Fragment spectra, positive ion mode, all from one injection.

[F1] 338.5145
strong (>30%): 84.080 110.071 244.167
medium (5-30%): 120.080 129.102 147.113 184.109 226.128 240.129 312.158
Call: Low-mass fragments fit 120.080 C8H10N+, 84.080 C5H10N+. Formula: undetermined. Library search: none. Observed at 2.2 min.

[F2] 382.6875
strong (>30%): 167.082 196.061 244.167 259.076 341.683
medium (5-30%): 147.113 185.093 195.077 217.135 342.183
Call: Low-mass fragments fit 147.113 C6H15N2O2+. Formula: undetermined. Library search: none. Observed at 2.2 min.

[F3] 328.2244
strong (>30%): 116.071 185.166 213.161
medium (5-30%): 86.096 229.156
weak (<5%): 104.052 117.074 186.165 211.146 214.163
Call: Tentatively Leu-Val-Pro, CC(C)CC(N)C(=O)NC(C(=O)N1CCCC1C(=O)O)C(C)C or a related isomer (C16H29N3O4, [M+H]+). Class: Carboxylic acids and derivatives. (p = 0.52). Observed at 2.2 min.
Ranked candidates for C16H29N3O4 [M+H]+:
0.10 Ile-Val-Pro, CCC(C)C(N)C(=O)NC(C(=O)N1CCCC1C(=O)O)C(C)C
0.08 Val-Ile-Pro, CCC(C)C(NC(=O)C(N)C(C)C)C(=O)N1CCCC1C(=O)O
0.06 Leu-Val-Pro, CC(C)CC(N)C(=O)NC(C(=O)N1CCCC1C(=O)O)C(C)C
0.04 Val-Leu-Pro, CC(C)CC(NC(=O)C(N)C(C)C)C(=O)N1CCCC1C(=O)O
0.72 something else
Peak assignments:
m/z 229.156 C11H21N2O3+ (C5H9NO lost)
m/z 213.161 C11H21N2O2+
m/z 185.166 C10H21N2O+
m/z 116.071 C5H10NO2+
m/z 86.096 C5H12N+

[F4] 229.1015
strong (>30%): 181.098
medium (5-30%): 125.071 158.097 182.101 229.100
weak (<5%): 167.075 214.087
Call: Tentatively cyclo(methionylpropyl), CSCCC1NC(=O)C2CCCN2C1=O or a related isomer (C10H16N2O2S, [M+H]+). Class: Carboxylic acids and derivatives. (p = 0.63). Observed at 2.2 min.
Ranked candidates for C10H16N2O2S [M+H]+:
0.63 cyclo(methionylpropyl), CSCCC1NC(=O)C2CCCN2C1=O
0.37 something else
Peak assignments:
m/z 229.100 precursor
m/z 181.098 C9H13N2O2+ (CH4S lost)
m/z 125.071 C6H9N2O+

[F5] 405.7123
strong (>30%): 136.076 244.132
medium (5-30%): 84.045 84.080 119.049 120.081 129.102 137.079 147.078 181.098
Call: Low-mass fragments fit 120.081 C8H10N+, 84.080 C5H10N+, 84.045 C4H6NO+. Formula: undetermined. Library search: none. Observed at 2.2 min.

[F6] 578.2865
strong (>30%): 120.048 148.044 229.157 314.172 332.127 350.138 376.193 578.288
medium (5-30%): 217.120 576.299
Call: C24H44N5O9S+; most likely C24H43N5O9S as [M+H]+. No structure assigned. (p = 0.83). Observed at 2.2 min.
Ranked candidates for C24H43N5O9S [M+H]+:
0.07 CC(C)CC(NC(=O)C1CCCN1C(=O)C(CCS(C)=O)NC(=O)C(NC(=O)C(N)C(C)O)C(C)O)C(=O)O (in silico)
0.03 CCC(C)C(NC(=O)C1CCCN1C(=O)C(CCS(C)=O)NC(=O)C(NC(=O)C(N)C(C)O)C(C)O)C(=O)O (in silico)
0.90 something else
Peak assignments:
m/z 578.288 precursor
m/z 350.138 C13H24N3O6S+
m/z 332.127 C13H22N3O5S+
m/z 314.172 C14H24N3O5+
m/z 229.157 C11H21N2O3+
m/z 217.120 C9H17N2O4+
m/z 120.048 C4H10NOS+

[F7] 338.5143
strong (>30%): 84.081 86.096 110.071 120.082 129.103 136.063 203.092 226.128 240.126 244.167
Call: Low-mass fragments fit 120.082 C8H10N+, 86.096 C5H12N+, 84.081 C5H10N+. Formula: undetermined. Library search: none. Observed at 2.2 min.

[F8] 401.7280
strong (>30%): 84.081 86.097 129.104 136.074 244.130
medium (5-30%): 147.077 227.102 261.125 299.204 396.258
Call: Low-mass fragments fit 86.097 C5H12N+, 84.081 C5H10N+. Formula: undetermined. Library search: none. Observed at 2.2 min.

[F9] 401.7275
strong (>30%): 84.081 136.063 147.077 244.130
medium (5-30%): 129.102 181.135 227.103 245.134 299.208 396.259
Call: Low-mass fragments fit 84.081 C5H10N+. Formula: undetermined. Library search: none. Observed at 2.2 min.

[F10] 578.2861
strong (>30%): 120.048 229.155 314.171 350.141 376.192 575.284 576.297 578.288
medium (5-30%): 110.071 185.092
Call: C24H44N5O9S+; most likely C24H43N5O9S as [M+H]+. No structure assigned. A better scan would help confirm this. (p = 0.78). Observed at 2.2 min.
Peak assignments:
m/z 578.288 precursor
m/z 229.155 C11H21N2O3+
m/z 185.092 C8H13N2O3+
m/z 120.048 C4H10NOS+
m/z 110.071 C5H8N3+

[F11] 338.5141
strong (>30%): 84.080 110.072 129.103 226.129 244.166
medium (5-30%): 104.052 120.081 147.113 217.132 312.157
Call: Low-mass fragments fit 129.103 C6H13N2O+, 120.081 C8H10N+, 84.080 C5H10N+. Formula: undetermined. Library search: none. Observed at 2.2 min.

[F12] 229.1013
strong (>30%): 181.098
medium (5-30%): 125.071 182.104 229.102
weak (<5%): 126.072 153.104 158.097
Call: Tentatively cyclo(methionylpropyl), CSCCC1NC(=O)C2CCCN2C1=O or a related isomer (C10H16N2O2S, [M+H]+). (p = 0.58). Observed at 2.1 min.
Ranked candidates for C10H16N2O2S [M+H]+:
0.58 cyclo(methionylpropyl), CSCCC1NC(=O)C2CCCN2C1=O
0.42 something else
Peak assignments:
m/z 229.102 precursor
m/z 182.104 C9H14N2O2+•
m/z 181.098 C9H13N2O2+ (CH4S lost)
m/z 125.071 C6H9N2O+

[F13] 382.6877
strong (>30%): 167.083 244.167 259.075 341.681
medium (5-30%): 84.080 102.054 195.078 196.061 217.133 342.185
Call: Low-mass fragments fit 102.054 C4H8NO2+, 84.080 C5H10N+. Formula: undetermined. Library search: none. Observed at 2.2 min.

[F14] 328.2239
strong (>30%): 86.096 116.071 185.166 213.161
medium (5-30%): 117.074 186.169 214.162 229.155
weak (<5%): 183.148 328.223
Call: Tentatively Ile-Val-Pro, CCC(C)C(N)C(=O)NC(C(=O)N1CCCC1C(=O)O)C(C)C or a related isomer (C16H29N3O4, [M+H]+). Class: Carboxylic acids and derivatives. (p = 0.52). Observed at 2.2 min.
Ranked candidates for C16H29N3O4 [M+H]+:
0.29 Val-Leu-Pro, CC(C)CC(NC(=O)C(N)C(C)C)C(=O)N1CCCC1C(=O)O
0.14 Val-Ile-Pro, CCC(C)C(NC(=O)C(N)C(C)C)C(=O)N1CCCC1C(=O)O
0.06 Ile-Val-Pro, CCC(C)C(N)C(=O)NC(C(=O)N1CCCC1C(=O)O)C(C)C
0.05 Leu-Val-Pro, CC(C)CC(N)C(=O)NC(C(=O)N1CCCC1C(=O)O)C(C)C
0.46 something else
Peak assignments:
m/z 328.223 precursor
m/z 229.155 C11H21N2O3+ (C5H9NO lost)
m/z 213.161 C11H21N2O2+
m/z 185.166 C10H21N2O+
m/z 183.148 C10H19N2O+
m/z 116.071 C5H10NO2+
m/z 86.096 C5H12N+

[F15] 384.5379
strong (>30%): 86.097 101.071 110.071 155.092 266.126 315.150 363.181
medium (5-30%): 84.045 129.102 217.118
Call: Low-mass fragments fit 101.071 C4H9N2O+, 86.097 C5H12N+, 84.045 C4H6NO+. Formula: undetermined. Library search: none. Observed at 2.2 min.

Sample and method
Species named by the depositors: Homo sapiens
Acquired on: maXis
Study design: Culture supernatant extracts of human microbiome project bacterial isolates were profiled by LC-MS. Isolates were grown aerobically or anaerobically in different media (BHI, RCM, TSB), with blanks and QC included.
Setting: anaerobic
Medium: reinforced clostridial medium
Method: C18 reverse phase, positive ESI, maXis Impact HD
Material: culture supernatant
Extract: SPE, 100% methanol elution
Strain: Bacteroides dorei CL03T12C01
Data set: HMP cultures full set
